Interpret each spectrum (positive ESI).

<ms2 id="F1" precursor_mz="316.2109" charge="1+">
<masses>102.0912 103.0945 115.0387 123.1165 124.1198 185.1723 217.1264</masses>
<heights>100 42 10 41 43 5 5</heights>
<label>"C5H12NO+" "" "C5H7O3+" "C9H15+" "" "" ""</label>
</ms2>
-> Tentatively COC(=O)CCC(=O)OCCN1C(C)(C)CC(O)CC1(C)C (C16H29NO5, [M+H]+). This scan alone may not settle the call. Confidence 0.53. RT 4.7 min.
Candidates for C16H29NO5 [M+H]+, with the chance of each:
  COC(=O)CCC(=O)OCCN1C(C)(C)CC(O)CC1(C)C, p=0.53
  C=C(CC(=O)OC)OOCCN1C(C)(C)CC(O)CC1(C)C, p=0.06
  COC(=O)CCC(=O)OCCN1C(C)(C)CCC(O)C1(C)C, p=0.04
  other, p=0.37

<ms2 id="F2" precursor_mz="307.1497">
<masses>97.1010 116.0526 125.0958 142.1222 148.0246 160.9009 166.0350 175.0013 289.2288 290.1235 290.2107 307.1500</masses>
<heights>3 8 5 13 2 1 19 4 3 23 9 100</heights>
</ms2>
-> Neutral losses: NH3 to 290.1235. Ranked ion formulas (unconfirmed): C13H27N2O2S2+ (67% of fragment height). The first would be C13H26N2O2S2 as [M+H]+. If C13H27N2O2S2+: peaks explained: 290.1235 C13H24NO2S2+, 166.0350 C5H12NOS2+, 148.0246 C5H10NS2+, 142.1222 C8H16NO+, 125.0958 C8H13O+, 116.0526 C5H10NS+, 97.1010 C7H13+. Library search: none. RT 4.8 min.

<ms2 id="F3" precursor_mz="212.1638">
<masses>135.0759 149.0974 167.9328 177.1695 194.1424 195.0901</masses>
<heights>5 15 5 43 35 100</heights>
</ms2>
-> Composition C12H22NO2+; not identified further. This scan alone may not settle the call. Some main peaks are unassigned, so the spectrum may be mixed. RT 4.9 min.

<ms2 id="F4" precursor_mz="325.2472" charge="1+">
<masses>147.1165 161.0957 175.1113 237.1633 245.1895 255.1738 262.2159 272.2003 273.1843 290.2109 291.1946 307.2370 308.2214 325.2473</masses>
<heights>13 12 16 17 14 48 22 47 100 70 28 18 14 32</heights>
<label>"C11H15+" "C11H13O+" "C12H15O+" "" "C17H25O+" "" "C17H28NO+" "C18H26NO+" "" "C18H28NO2+" "" "C18H31N2O2+" "C18H30NO3+" "C18H33N2O3+ precursor"</label>
</ms2>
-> Best ion formula, uncertain: C18H33N2O3+. The call may need more than this one scan. Confidence 0.67. RT 4.9 min.

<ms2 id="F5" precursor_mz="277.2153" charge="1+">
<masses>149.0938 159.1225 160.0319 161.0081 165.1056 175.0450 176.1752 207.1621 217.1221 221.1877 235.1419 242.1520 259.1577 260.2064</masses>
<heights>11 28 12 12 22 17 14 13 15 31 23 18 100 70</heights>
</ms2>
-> Composition C18H29O2+; not identified further. This scan alone may not settle the call. Some main peaks are unassigned, so the spectrum may be mixed. RT 4.9 min.

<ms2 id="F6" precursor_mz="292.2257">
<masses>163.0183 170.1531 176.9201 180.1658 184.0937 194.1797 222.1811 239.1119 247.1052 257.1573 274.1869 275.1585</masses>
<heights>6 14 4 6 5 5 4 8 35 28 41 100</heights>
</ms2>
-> Best ion formula, uncertain: C18H30NO2+. Some main peaks are unassigned, so the spectrum may be mixed. RT 5.0 min.

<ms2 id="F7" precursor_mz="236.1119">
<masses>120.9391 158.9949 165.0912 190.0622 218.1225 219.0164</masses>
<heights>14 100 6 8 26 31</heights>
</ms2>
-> Best ion formula, uncertain: C9H18NO6+. This scan alone may not settle the call. Some main peaks are unassigned, so the spectrum may be mixed. RT 5.0 min.

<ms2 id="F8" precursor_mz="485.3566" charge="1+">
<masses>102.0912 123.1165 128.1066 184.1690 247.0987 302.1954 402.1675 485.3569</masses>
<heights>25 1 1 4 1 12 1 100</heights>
<label>"C5H12NO+" "C9H15+" "C7H14NO+" "C11H22NO+" "" "C15H28NO5+" "" "C26H49N2O6+ precursor"</label>
</ms2>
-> Likely CC1(C)CC(OC(=O)CCC(=O)OC2CC(C)(C)N(CCO)C(C)(C)C2)CC(C)(C)N1CCO (C26H48N2O6, [M+H]+). Class: Piperidines. Confidence 0.71. RT 5.0 min.
Candidates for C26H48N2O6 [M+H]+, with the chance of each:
  CC1(C)CC(OC(=O)CCC(=O)OC2CC(C)(C)N(CCO)C(C)(C)C2)CC(C)(C)N1CCO, p=0.71
  CCON1C(C)(C)CC(OC(=O)CCC(=O)OC2CC(C)(C)N(OCC)C(C)(C)C2)CC1(C)C, p=0.04
  other, p=0.25

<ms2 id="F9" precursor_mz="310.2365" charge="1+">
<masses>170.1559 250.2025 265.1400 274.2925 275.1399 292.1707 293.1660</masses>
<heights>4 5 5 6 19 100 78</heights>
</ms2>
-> Best ion formula, uncertain: C18H32NO3+. Another ion of the same compound would help confirm this. Some main peaks are unassigned, so the spectrum may be mixed. RT 5.2 min.

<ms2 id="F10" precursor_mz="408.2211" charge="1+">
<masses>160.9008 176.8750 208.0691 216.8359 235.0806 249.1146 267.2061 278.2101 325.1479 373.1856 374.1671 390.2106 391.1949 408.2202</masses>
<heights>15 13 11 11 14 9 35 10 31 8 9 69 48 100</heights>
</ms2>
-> Neutral losses: NH3 to 391.1949, H2O to 390.2106, H2O + NH3 to 373.1856. Formula: undetermined. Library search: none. RT 5.2 min.

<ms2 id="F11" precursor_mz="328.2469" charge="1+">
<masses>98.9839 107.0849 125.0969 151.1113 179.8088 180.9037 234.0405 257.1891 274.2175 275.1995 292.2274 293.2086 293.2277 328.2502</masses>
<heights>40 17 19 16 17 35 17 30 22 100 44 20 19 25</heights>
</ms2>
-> Best ion formula, uncertain: C18H34NO4+. RT 5.3 min.

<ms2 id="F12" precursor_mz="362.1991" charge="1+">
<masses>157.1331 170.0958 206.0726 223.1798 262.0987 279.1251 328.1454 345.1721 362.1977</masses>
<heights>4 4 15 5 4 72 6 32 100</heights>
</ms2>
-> Fragments with one fitting formula: 170.0958 C12H12N+, 157.1331 C8H17N2O+. Ranked ion formulas (unconfirmed): C20H29ClN3O+ (80% of fragment height). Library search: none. RT 5.4 min.

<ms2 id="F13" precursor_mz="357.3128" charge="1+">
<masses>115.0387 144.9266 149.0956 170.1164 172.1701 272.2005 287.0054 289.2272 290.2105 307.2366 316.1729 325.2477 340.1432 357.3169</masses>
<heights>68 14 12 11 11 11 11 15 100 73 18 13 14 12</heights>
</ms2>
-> Fragments with one fitting formula: 115.0387 C5H7O3+. Formula: undetermined. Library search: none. RT 5.4 min.

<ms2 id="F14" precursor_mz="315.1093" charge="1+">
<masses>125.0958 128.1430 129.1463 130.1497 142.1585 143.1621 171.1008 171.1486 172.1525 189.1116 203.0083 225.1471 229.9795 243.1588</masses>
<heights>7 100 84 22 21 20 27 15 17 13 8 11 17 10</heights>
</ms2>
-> Fragments with one fitting formula: 128.1430 C8H18N+, 125.0958 C8H13O+. Formula: undetermined. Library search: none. RT 5.5 min.

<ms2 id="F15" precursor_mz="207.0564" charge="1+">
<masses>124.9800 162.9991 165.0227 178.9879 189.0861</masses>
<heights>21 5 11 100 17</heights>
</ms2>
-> Composition C12H12ClO+; not identified further. This scan alone may not settle the call. Some main peaks are unassigned, so the spectrum may be mixed. RT 5.7 min.

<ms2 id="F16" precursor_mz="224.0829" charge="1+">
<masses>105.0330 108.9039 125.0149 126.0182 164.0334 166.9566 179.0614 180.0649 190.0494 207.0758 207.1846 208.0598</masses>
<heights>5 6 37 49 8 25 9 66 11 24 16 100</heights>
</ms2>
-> Best ion formula, uncertain: C12H15ClNO+. Some main peaks are unassigned, so the spectrum may be mixed. RT 5.7 min.

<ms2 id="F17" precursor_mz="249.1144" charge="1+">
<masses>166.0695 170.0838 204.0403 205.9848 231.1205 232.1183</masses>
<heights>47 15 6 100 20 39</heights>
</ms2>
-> Composition C14H18ClN2+; not identified further. This scan alone may not settle the call. Some main peaks are unassigned, so the spectrum may be mixed. RT 5.8 min.

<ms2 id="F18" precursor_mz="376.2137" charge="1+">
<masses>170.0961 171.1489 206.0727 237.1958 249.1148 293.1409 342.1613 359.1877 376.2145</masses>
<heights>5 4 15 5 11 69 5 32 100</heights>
<label>"C12H12N+" "C9H19N2O+" "C12H13ClN+" "C14H25N2O+" "C14H18ClN2+" "C16H22ClN2O+" "" "C21H28ClN2O+" "C21H31ClN3O+ precursor"</label>
</ms2>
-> Ion C21H31ClN3O+, likely [M+H]+ of C21H30ClN3O; structure open. Confidence 0.78. RT 5.8 min.

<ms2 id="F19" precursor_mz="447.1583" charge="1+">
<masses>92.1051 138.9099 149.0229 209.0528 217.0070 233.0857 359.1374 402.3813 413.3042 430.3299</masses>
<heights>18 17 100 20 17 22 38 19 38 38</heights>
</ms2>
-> Best ion formula, uncertain: C24H29Cl2N2O2+. Another ion of the same compound would help confirm this. RT 5.9 min.

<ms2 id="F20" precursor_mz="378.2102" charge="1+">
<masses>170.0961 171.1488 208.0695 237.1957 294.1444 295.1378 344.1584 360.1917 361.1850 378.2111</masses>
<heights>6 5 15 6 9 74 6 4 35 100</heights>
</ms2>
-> Neutral losses: NH3 to 361.1850. Fragments with one fitting formula: 171.1488 C9H19N2O+, 170.0961 C12H12N+. Ranked ion formulas (unconfirmed): C16H29N5NaO4+ (82% of fragment height). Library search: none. RT 5.9 min.

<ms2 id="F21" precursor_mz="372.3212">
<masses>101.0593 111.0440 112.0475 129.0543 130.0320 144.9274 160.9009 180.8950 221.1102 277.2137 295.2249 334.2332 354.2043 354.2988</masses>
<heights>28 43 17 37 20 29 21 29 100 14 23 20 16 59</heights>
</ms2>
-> Fragments with one fitting formula: 129.0543 C6H9O3+, 111.0440 C6H7O2+. Formula: undetermined. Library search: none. RT 5.9 min.

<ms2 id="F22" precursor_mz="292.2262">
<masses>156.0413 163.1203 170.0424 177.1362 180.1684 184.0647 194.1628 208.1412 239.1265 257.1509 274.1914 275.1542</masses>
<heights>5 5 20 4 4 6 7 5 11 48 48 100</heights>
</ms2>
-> Best ion formula, uncertain: C18H30NO2+. Some main peaks are unassigned, so the spectrum may be mixed. RT 6.0 min.

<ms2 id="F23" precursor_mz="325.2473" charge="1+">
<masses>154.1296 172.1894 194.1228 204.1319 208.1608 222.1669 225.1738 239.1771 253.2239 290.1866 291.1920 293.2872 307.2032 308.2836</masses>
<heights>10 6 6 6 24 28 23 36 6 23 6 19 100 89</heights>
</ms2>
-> Composition C18H33N2O3+; not identified further. This scan alone may not settle the call. Some main peaks are unassigned, so the spectrum may be mixed. RT 6.1 min.

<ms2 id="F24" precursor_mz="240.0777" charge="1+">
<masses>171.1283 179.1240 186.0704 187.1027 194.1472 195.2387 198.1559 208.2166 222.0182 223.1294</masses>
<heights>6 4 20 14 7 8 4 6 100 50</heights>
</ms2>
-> Best ion formula, uncertain: C12H15ClNO2+. This scan alone may not settle the call. Some main peaks are unassigned, so the spectrum may be mixed. RT 6.1 min.

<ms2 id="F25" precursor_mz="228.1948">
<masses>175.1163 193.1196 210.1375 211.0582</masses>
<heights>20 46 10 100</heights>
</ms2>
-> Best ion formula, uncertain: C13H26NO2+. Some main peaks are unassigned, so the spectrum may be mixed. RT 6.1 min.

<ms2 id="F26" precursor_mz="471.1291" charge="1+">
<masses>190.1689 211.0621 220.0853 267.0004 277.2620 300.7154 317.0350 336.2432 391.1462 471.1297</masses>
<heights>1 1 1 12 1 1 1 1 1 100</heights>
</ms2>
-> Best ion formula, uncertain: C19H30NaO8P2+. Another ion of the same compound would help confirm this. RT 6.3 min.

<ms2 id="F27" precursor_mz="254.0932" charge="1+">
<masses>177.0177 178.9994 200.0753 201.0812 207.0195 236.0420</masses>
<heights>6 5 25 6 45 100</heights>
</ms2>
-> Composition C13H17ClNO2+; not identified further. This scan alone may not settle the call. Some main peaks are unassigned, so the spectrum may be mixed. RT 6.4 min.

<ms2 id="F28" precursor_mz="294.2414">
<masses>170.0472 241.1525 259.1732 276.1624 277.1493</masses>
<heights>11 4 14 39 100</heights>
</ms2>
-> Composition C18H32NO2+; not identified further. This scan alone may not settle the call. Some main peaks are unassigned, so the spectrum may be mixed. RT 6.4 min.

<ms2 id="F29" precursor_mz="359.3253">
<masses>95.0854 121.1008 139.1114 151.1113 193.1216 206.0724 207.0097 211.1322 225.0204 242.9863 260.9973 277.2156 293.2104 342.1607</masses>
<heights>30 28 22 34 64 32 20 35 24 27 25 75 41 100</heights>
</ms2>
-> Fragments with one fitting formula: 151.1113 C10H15O+, 139.1114 C9H15O+, 121.1008 C9H13+, 95.0854 C7H11+. Formula: undetermined. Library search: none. RT 6.4 min.

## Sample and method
Source: Mus musculus
Mass spectrometer: LTQ Orbitrap Velos
Preparation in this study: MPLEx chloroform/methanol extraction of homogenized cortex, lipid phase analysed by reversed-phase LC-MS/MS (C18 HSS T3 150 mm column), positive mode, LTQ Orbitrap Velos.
Extract: MPLEx chloroform/methanol, lipid phase
Treatment: West Nile virus E218A mutant
Strain: C57BL/6J
Time: 2 days
Material: brain cortex
Method: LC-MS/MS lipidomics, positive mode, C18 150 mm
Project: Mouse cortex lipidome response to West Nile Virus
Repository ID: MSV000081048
